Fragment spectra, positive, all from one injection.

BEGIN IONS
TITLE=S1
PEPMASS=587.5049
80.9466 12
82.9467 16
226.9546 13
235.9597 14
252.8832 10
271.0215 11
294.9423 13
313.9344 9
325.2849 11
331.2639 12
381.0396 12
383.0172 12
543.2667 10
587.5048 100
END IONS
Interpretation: Tentative composition C38H67O4+. This scan alone may not settle the call. tR 9.7 min.

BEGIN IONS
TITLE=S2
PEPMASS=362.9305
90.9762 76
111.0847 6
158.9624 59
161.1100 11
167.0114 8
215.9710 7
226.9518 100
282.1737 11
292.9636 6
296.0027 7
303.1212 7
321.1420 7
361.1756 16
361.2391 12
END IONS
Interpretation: Likely inorganic or metal-containing ion. This scan alone may not settle the call. Estimated probability 0.77. tR 9.9 min.

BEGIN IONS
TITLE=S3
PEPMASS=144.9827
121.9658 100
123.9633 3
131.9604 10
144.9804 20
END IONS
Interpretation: Likely inorganic or metal-containing ion. Estimated probability 0.80. tR 9.8 min.

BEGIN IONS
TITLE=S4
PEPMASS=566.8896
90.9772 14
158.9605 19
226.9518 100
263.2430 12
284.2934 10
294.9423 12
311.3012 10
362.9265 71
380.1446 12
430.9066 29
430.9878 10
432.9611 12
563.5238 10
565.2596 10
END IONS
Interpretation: Likely inorganic or metal-containing ion. This scan alone may not settle the call. Estimated probability 0.77. tR 10.2 min.

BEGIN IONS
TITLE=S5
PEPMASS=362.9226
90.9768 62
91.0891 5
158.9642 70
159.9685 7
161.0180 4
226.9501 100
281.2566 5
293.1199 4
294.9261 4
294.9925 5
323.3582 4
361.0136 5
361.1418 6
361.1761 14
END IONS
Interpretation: Likely inorganic or metal-containing ion. Estimated probability 0.80. tR 10.2 min.

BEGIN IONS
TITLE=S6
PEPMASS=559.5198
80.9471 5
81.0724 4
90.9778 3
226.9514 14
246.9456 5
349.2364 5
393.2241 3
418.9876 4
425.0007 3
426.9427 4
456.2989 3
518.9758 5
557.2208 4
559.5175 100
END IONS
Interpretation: Tentative composition C34H68N2NaO2+. This ion alone may not settle the call. tR 10.3 min.

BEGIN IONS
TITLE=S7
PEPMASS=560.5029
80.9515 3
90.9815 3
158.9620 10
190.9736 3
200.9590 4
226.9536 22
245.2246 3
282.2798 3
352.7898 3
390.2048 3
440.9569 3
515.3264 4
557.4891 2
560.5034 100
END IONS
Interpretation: Tentative composition C36H66NO3+. This scan alone may not settle the call. tR 9.7 min.

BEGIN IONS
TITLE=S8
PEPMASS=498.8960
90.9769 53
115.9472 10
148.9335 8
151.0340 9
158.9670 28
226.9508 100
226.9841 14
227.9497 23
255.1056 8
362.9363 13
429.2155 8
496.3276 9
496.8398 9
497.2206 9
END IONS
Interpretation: Likely inorganic or metal-containing ion. Estimated probability 0.65. tR 10.3 min.

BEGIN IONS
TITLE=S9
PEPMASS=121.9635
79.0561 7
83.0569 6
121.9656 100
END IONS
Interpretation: Likely inorganic or metal-containing ion. This scan alone may not settle the call. Estimated probability 0.54. tR 9.8 min.

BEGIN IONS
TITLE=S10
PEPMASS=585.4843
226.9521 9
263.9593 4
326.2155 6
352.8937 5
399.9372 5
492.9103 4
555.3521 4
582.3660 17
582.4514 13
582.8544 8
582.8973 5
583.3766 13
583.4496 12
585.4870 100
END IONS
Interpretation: Tentative composition C36H66NaO4+. This scan alone may not settle the call. tR 10.1 min.

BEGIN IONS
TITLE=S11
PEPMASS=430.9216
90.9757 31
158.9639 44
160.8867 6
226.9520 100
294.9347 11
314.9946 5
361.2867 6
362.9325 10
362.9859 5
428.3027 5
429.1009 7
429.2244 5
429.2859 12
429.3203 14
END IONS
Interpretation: Likely inorganic or metal-containing ion. Estimated probability 0.80. tR 9.8 min.

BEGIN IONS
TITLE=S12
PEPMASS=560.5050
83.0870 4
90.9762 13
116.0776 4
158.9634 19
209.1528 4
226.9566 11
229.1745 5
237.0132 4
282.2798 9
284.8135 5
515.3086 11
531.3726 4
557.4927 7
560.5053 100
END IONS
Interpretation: Tentative composition C36H66NO3+. This scan alone may not settle the call. tR 9.7 min.

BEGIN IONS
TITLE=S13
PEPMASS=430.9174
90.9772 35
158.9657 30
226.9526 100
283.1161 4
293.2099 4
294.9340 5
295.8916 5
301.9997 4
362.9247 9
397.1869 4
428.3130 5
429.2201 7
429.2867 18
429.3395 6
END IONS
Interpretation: Likely inorganic or metal-containing ion. Estimated probability 0.80. tR 9.8 min.

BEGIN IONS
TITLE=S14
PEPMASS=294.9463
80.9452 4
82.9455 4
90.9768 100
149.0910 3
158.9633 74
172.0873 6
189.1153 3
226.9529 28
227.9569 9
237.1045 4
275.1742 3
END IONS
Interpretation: Likely inorganic or metal-containing ion. Estimated probability 0.80. tR 9.9 min.

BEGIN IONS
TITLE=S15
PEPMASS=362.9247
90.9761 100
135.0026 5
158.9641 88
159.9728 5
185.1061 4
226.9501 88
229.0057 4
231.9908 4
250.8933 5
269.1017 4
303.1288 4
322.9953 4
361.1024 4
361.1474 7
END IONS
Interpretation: Likely inorganic or metal-containing ion. Estimated probability 0.80. tR 10.2 min.

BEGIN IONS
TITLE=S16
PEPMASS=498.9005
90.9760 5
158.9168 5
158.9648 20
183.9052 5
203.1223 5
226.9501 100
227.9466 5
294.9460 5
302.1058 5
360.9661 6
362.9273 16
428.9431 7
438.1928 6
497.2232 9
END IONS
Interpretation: Likely inorganic or metal-containing ion. This scan alone may not settle the call. Estimated probability 0.71. tR 10.2 min.

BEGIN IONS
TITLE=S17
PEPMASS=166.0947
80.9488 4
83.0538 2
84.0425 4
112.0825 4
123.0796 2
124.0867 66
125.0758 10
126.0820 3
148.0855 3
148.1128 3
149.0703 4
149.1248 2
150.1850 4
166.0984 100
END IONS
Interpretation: Small ions: 124.0867 C6H10N3+. Ranked ion formulas (unconfirmed): C6H13N3NaO+, score 0.19. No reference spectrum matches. tR 10.0 min.

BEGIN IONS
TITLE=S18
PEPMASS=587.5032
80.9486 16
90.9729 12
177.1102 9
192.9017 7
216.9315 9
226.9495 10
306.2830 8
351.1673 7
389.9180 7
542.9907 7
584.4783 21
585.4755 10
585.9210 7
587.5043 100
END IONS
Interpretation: Tentative composition C38H67O4+. This scan alone may not settle the call. tR 9.7 min.

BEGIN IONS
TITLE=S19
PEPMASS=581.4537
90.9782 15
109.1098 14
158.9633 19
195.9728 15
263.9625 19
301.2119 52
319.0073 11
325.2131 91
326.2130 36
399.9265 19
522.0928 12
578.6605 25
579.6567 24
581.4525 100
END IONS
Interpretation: Tentative composition C36H62NaO4+. This scan alone may not settle the call. tR 10.1 min.

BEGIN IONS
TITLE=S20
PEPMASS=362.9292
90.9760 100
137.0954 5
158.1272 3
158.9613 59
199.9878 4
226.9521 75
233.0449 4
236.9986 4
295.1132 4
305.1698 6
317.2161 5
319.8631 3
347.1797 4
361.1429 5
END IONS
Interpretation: Likely inorganic or metal-containing ion. Estimated probability 0.80. tR 10.1 min.

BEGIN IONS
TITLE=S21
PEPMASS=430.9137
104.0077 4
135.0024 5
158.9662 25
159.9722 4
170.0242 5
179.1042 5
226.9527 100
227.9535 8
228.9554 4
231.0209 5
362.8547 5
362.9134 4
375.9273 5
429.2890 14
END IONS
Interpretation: Likely inorganic or metal-containing ion. Estimated probability 0.80. tR 9.9 min.

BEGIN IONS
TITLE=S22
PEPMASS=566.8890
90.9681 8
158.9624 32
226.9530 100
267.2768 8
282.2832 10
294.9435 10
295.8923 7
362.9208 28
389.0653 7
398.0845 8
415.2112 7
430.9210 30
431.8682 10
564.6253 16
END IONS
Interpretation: Likely inorganic or metal-containing ion. This scan alone may not settle the call. Estimated probability 0.77. tR 10.3 min.

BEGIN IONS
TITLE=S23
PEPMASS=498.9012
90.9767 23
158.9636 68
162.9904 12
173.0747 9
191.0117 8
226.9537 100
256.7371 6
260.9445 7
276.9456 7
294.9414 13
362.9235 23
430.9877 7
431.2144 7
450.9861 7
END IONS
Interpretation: Likely inorganic or metal-containing ion. Estimated probability 0.80. tR 10.2 min.

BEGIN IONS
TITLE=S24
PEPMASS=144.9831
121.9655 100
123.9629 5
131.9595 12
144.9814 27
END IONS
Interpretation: Likely inorganic or metal-containing ion. Estimated probability 0.80. tR 9.9 min.

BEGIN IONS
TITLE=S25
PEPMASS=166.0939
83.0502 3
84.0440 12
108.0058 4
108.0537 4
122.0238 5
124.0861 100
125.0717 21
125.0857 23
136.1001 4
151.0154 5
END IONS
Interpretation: Tentative composition C10H13O2+. The selected precursor is its M+1 isotope peak. tR 9.7 min.

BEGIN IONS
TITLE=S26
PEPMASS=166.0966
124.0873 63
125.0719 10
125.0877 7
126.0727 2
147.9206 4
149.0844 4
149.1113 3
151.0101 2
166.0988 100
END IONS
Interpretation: Ion C8H12N3O+, likely [M+H]+ of C8H11N3O; structure open. This scan alone may not settle the call. Estimated probability 0.70. tR 9.8 min.
Assigned peaks: m/z 166.0988 precursor | m/z 124.0873 C6H10N3+ (C2H2O lost)

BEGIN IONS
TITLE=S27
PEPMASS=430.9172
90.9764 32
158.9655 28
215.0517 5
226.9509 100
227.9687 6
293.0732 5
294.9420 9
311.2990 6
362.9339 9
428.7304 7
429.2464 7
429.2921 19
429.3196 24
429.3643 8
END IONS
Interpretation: Likely inorganic or metal-containing ion. Estimated probability 0.80. tR 9.8 min.

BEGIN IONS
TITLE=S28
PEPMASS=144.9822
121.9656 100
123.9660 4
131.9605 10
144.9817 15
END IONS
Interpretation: Likely inorganic or metal-containing ion. Estimated probability 0.80. tR 10.2 min.

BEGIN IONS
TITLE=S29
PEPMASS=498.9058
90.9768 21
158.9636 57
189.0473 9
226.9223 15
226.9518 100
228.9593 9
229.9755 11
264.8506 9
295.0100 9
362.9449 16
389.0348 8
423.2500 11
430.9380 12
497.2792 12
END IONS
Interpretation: Likely inorganic or metal-containing ion. Estimated probability 0.65. tR 10.2 min.

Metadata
Organism or sample type: Homo sapiens
Mass spectrometer: impact
Study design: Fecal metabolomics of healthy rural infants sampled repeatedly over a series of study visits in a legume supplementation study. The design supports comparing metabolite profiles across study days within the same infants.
Extract: ethanol-water (9:1)
Material: feces
Method: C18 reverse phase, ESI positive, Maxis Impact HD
Time: day 24
Clinical group: healthy
Data set: Malawi Legume Study
Keywords: Stool, metabolomics
